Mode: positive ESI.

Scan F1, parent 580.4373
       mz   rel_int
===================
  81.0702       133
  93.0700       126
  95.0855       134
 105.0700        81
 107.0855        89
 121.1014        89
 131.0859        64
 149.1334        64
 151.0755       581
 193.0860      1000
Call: Ion formula probably C37H58NO4+. (p = 0.79). RT 557 s.
Peak assignments: 193.0860 C11H13O3+; 151.0755 C9H11O2+; 149.1334 C11H17+; 131.0859 C10H11+; 107.0855 C8H11+; 105.0700 C8H9+; 95.0855 C7H11+; 93.0700 C7H9+; 81.0702 C6H9+

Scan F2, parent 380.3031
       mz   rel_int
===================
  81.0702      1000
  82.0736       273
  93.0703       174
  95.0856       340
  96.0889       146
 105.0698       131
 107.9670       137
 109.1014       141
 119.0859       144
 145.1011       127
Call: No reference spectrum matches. No confident formula. Small ions: 145.1011 C11H13+, 119.0859 C9H11+, 109.1014 C8H13+, 105.0698 C8H9+, 95.0856 C7H11+, 93.0703 C7H9+, 81.0702 C6H9+. RT 559 s.

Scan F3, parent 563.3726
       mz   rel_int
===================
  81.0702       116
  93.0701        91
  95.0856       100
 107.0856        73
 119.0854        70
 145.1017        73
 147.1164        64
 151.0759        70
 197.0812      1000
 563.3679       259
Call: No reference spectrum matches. Formula candidates: C36H51O5+, score 0.59; C29H56O8P+, score 0.28. Assuming C36H51O5+: fragments: 197.0812 C10H13O4+, 151.0759 C9H11O2+, 147.1164 C11H15+, 145.1017 C11H13+, 119.0854 C9H11+, 107.0856 C8H11+, 95.0856 C7H11+, 93.0701 C7H9+, 81.0702 C6H9+. RT 560 s.

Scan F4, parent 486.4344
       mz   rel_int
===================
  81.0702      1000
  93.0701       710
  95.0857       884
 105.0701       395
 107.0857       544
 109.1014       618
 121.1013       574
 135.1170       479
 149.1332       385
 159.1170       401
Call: C32H56NO2+; most likely C32H52O2 as [M+NH4]+. No structure assigned. (p = 0.84). RT 563 s.
Peak assignments: 159.1170 C12H15+; 149.1332 C11H17+; 135.1170 C10H15+; 109.1014 C8H13+; 107.0857 C8H11+; 105.0701 C8H9+; 95.0857 C7H11+; 93.0701 C7H9+; 81.0702 C6H9+

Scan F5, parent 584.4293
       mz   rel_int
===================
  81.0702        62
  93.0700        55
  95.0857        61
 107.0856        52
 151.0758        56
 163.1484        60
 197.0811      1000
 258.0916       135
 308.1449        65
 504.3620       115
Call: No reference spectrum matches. Formula candidates: C29H63NO8P+, score 0.23; C36H58NO5+, score 0.14. Small ions: 163.1484 C12H19+, 107.0856 C8H11+, 95.0857 C7H11+, 93.0700 C7H9+, 81.0702 C6H9+. RT 564 s.

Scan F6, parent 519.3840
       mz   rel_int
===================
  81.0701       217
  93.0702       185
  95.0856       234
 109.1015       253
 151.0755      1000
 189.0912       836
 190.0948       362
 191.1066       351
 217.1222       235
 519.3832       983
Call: Ion formula probably C33H52NaO3+. This ion alone may not settle the call. (p = 0.53). RT 565 s.
Peak assignments: 519.3832 C33H52NaO3+ (precursor); 217.1222 C14H17O2+; 191.1066 C12H15O2+; 189.0912 C12H13O2+; 151.0755 C9H11O2+; 109.1015 C8H13+; 95.0856 C7H11+; 93.0702 C7H9+; 81.0701 C6H9+

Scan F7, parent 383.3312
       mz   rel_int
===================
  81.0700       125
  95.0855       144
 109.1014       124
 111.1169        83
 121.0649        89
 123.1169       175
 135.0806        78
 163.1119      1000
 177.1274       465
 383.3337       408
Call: C27H43O+; most likely C27H42O as [M+H]+. No structure assigned. (p = 0.72). RT 567 s.
Candidates for C27H42O [M+H]+, with the chance of each: CC(C)=CCCC(C)C1CCC2C3CC=C4CC(=O)CCC4(C)C3CCC12C (11%); C=C(CCC(C)C1CCC2C3CCC4=C(CCC(=O)C4)C3CCC12C)C(C)C (in silico) (3%); CC(C)=CCCC(C)C1CC(=O)C2=C3CCC4CCCCC4(C)C3CCC21C (3%); none of these (83%)
Peak assignments: 383.3337 C27H43O+ (precursor); 177.1274 C12H17O+; 163.1119 C11H15O+; 135.0806 C9H11O+; 123.1169 C9H15+; 121.0649 C8H9O+; 111.1169 C8H15+; 109.1014 C8H13+; 95.0855 C7H11+; 81.0700 C6H9+

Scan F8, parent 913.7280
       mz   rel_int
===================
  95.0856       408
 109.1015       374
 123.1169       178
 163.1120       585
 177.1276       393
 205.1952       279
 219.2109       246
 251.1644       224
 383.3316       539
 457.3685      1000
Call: Ion formula probably C60H97O6+. (p = 0.72). RT 568 s.
Peak assignments: 457.3685 C30H49O3+; 383.3316 C27H43O+; 251.1644 C15H23O3+; 219.2109 C16H27+; 205.1952 C15H25+; 177.1276 C12H17O+; 163.1120 C11H15O+; 123.1169 C9H15+; 109.1015 C8H13+; 95.0856 C7H11+

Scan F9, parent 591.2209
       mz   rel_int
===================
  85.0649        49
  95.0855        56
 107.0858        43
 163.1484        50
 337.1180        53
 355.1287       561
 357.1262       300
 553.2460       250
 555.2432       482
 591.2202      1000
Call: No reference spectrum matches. No confident formula. Mass differences fit HCl to 555.2432. Small ions: 163.1484 C12H19+, 107.0858 C8H11+, 95.0855 C7H11+, 85.0649 C5H9O+. RT 568 s.

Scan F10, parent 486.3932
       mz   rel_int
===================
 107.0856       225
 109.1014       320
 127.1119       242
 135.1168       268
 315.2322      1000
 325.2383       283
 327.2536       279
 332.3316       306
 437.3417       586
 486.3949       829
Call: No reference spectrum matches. Formula candidates: C31H52NO3+, score 0.37. Small ions: 135.1168 C10H15+, 127.1119 C8H15O+, 109.1014 C8H13+, 107.0856 C8H11+. RT 572 s.

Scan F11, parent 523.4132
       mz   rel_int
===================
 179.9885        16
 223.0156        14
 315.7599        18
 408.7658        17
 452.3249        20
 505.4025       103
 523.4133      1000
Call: Ion formula probably C30H55N2O5+. This scan alone may not settle the call. (p = 0.76). RT 572 s.
Candidates for C30H54N2O5 [M+H]+, with the chance of each: CCCCCCCC(O)CCCCCCC(C(=O)O)C(O)CCC1(O)CCC(CC2=CCNC(N)=C2)C1 (15%); CC(CCCNC(CCCCN)C(=O)O)C1CCC2C3C(O)CC4CC(O)CCC4(C)C3CC(O)C12C (8%); CC1=CC(C)C(O)CC(O)C(C)=CC(C)CC(C)CCC(C(C)C(=O)NCCCCN)OC(=O)C(C)C1 (in silico) (5%); none of these (72%)
Peak assignments: 523.4133 C30H55N2O5+ (precursor); 505.4025 C30H53N2O4+ loss of H2O; 452.3249 C25H44N2O5+•

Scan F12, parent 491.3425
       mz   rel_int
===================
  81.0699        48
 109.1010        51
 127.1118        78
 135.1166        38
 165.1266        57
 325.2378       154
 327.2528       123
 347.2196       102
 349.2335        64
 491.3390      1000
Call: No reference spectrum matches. No confident formula. Small ions: 135.1166 C10H15+, 127.1118 C8H15O+, 109.1010 C8H13+, 81.0699 C6H9+. RT 573 s.

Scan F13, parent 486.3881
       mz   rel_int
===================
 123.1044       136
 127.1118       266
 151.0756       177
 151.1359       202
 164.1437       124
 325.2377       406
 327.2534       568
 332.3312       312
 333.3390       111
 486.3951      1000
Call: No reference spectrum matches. No confident formula. Small ions: 164.1437 C11H18N+, 127.1118 C8H15O+. RT 574 s.

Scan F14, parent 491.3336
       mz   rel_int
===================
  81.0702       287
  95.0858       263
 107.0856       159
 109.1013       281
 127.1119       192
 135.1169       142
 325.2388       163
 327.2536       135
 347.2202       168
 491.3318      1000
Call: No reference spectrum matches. No confident formula. Small ions: 135.1169 C10H15+, 127.1119 C8H15O+, 109.1013 C8H13+, 107.0856 C8H11+, 95.0858 C7H11+, 81.0702 C6H9+. RT 574 s.

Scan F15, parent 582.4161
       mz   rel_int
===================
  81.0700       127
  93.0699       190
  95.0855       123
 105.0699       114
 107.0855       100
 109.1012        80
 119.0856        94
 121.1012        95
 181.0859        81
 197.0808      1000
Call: Ion formula probably C36H56NO5+. This ion alone may not settle the call. (p = 0.69). RT 574 s.
Peak assignments: 197.0808 C10H13O4+; 181.0859 C10H13O3+; 119.0856 C9H11+; 109.1012 C8H13+; 107.0855 C8H11+; 105.0699 C8H9+; 95.0855 C7H11+; 93.0699 C7H9+; 81.0700 C6H9+

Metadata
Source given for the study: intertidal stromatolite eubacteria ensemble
Instrument: Q Exactive
Preparation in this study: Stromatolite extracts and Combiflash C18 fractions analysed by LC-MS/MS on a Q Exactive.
Setting: intertidal pool
Project: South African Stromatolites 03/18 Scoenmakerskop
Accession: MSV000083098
